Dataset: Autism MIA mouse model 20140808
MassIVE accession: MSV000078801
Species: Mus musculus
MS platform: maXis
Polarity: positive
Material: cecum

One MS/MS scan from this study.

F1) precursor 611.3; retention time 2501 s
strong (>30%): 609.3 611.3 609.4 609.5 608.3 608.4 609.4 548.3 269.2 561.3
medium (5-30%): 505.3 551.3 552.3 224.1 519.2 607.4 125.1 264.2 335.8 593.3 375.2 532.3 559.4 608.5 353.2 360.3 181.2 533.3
Tentative composition C35H39N4O6+.
